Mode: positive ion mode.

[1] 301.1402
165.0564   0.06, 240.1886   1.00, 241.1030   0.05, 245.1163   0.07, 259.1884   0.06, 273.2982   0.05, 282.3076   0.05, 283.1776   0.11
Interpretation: Best ion formula, uncertain: C16H22NaO4+. Another ion of the same compound would help confirm this. Retention time: 11.1 min.

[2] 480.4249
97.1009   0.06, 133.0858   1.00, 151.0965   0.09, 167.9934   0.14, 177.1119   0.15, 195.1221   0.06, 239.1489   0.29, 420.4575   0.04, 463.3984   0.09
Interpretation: Tentatively 2-[2-[2-[2-(2-hexadecoxyethoxy)ethoxy]ethoxy]ethoxy]ethanol, CCCCCCCCCCCCCCCCOCCOCCOCCOCCOCCO or a related isomer (C26H54O6, [M+NH4]+). Retention time: 11.1 min.
Structure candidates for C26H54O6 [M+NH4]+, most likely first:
  2-[2-[2-[2-(2-hexadecoxyethoxy)ethoxy]ethoxy]ethoxy]ethanol, CCCCCCCCCCCCCCCCOCCOCCOCCOCCOCCO 0.52
  other 0.48
Peak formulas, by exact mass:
  m/z 463.3984 C26H55O6+ (NH3 lost)
  m/z 239.1489 C10H23O6+
  m/z 195.1221 C8H19O5+
  m/z 151.0965 C6H15O4+
  m/z 97.1009 C7H13+

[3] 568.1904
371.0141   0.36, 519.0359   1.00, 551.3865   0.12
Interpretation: Reads as siloxane background ion. This scan alone may not settle the call. Retention time: 11.1 min.

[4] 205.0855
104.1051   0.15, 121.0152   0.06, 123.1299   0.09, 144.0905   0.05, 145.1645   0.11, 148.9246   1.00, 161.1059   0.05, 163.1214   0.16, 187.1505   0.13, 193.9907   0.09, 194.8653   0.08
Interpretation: Best ion formula, uncertain: C12H13O3+. This scan alone may not settle the call. Some main peaks are unassigned, so the spectrum may be mixed. Retention time: 11.1 min.

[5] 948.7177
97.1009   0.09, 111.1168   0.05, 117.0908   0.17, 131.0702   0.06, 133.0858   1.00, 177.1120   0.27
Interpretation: Tentatively CCCCCCCCCCCCCCCCCCOCCOCCOCCOCCOCCOCCOCCOCCOCCOCCOCCOCCOCCOCCOCCO or a related isomer (C48H98O16, [M+NH4]+). Retention time: 11.2 min.
Structure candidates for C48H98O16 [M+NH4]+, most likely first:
  CCCCCCCCCCCCCCCCCCOCCOCCOCCOCCOCCOCCOCCOCCOCCOCCOCCOCCOCCOCCOCCO 0.62
  other 0.38
Peak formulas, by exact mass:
  m/z 177.1120 C8H17O4+
  m/z 133.0858 C6H13O3+
  m/z 131.0702 C6H11O3+
  m/z 117.0908 C6H13O2+
  m/z 111.1168 C8H15+
  m/z 97.1009 C7H13+

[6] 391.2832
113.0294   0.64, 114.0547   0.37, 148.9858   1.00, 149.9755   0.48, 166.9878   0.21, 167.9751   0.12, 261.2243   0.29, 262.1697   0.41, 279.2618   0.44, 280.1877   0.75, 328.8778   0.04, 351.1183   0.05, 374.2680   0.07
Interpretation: Best ion formula, uncertain: C24H39O4+. This scan alone may not settle the call. Some main peaks are unassigned, so the spectrum may be mixed. Retention time: 11.3 min.

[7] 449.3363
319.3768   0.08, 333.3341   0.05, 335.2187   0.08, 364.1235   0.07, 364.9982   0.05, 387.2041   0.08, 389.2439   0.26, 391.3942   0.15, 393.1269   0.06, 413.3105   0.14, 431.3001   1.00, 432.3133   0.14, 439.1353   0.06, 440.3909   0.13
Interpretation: Best ion formula, uncertain: C26H45N2O4+. This scan alone may not settle the call. Retention time: 11.3 min.

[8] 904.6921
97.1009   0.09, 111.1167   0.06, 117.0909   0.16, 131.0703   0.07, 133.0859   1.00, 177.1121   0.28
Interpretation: Tentatively CCCCCCCCCCCCCCCCCCOCCOCCOCCOCCOCCOCCOCCOCCOCCOCCOCCOCCOCCOCCO or a related isomer (C46H94O15, [M+NH4]+). Retention time: 11.3 min.
Structure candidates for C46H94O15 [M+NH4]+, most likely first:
  CCCCCCCCCCCCCCCCCCOCCOCCOCCOCCOCCOCCOCCOCCOCCOCCOCCOCCOCCOCCO 0.60
  other 0.40
Peak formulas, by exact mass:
  m/z 177.1121 C8H17O4+
  m/z 133.0859 C6H13O3+
  m/z 131.0703 C6H11O3+
  m/z 117.0909 C6H13O2+
  m/z 111.1167 C8H15+
  m/z 97.1009 C7H13+

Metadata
Mass spectrometer: LTQ Velos ETD
Study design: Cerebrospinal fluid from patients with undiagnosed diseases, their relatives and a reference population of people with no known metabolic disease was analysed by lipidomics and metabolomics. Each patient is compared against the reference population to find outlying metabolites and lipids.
Method: LC-MS/MS lipidomics, positive mode
Run type: pooled QC
Data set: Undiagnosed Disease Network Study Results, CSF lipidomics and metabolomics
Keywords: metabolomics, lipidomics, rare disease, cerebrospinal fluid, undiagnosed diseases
